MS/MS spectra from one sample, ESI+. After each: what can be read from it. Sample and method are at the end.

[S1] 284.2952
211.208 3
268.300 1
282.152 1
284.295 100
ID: Composition C18H38NO+; not identified further. RT = 10.1 min

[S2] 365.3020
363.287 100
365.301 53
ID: Tentative composition C21H42NaO3+. A better scan would help confirm this. RT = 10.1 min

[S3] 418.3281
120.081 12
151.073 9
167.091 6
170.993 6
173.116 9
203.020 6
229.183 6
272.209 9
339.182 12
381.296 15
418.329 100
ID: Composition C24H45NNaO3+; not identified further. This ion alone may not settle the call. RT = 10.2 min

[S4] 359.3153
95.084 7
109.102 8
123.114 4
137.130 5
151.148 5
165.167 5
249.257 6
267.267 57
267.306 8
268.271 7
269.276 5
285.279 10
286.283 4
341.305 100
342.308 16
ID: Precursor loses H2O to 341.305. Probably MG 18:0, C21H42O4, as [M+H]+. RT = 10.2 min

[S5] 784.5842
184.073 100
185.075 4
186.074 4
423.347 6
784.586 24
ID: Probably PC 36:3, C44H82NO8P, as [M+H]+. RT = 10.3 min

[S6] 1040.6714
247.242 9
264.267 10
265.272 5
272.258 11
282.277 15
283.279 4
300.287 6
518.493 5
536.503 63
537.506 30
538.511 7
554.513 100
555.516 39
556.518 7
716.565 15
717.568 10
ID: Precursor loses C12H20O10 to 716.565. Tentative composition C52H98NO19+. Much of the strong signal is not assigned to this ion. RT = 10.6 min

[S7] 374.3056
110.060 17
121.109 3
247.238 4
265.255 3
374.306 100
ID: C24H40NO2+; most likely C24H39NO2 as [M+H]+. No structure assigned. RT = 10.7 min

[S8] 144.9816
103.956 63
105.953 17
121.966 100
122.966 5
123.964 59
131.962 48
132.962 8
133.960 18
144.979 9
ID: Reads as inorganic or metal-containing ion. RT = 10.8 min

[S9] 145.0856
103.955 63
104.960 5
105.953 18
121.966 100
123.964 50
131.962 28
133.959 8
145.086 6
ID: Tentative composition C7H13O3+. Much of the strong signal is not assigned to this ion. RT = 10.9 min

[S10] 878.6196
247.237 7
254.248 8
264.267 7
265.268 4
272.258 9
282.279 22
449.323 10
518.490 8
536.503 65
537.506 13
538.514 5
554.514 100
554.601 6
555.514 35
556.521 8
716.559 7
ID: Precursor loses C12H20O10 to 554.514. Tentatively the lipid Hex2Cer 34:1;O3 (C46H87NO14, [M+H]+). RT = 11.1 min

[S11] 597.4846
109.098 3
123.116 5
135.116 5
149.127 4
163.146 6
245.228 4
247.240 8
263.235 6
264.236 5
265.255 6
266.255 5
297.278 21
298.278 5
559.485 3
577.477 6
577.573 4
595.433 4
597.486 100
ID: Precursor loses HF to 577.477. Fragments with one fitting formula: 149.127 C6H17N2O2+, 135.116 C10H15+, 123.116 C9H15+. No formula scored well. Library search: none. RT = 11.2 min

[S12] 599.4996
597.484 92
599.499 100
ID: Composition C37H68NaO4+; not identified further. A better scan would help confirm this. RT = 11.3 min

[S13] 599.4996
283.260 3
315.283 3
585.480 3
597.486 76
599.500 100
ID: Tentative composition C37H68NaO4+. A better scan would help confirm this. RT = 11.3 min

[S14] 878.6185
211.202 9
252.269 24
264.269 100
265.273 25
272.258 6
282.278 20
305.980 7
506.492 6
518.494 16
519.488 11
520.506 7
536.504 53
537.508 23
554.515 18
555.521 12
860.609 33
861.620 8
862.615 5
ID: Precursor loses H2O to 860.609. Tentatively the lipid Hex2Cer 34:1;O3 (C46H87NO14, [M+H]+). RT = 11.3 min

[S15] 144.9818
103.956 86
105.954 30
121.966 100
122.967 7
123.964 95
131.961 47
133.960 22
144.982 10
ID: Reads as inorganic or metal-containing ion. RT = 11.4 min

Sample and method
Organism or sample type: Homo sapiens
Mass spectrometer: maXis
Study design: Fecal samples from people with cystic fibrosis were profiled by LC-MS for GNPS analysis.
Sample: material: feces; clinical group: cystic fibrosis
Study: CF Fecal study
MassIVE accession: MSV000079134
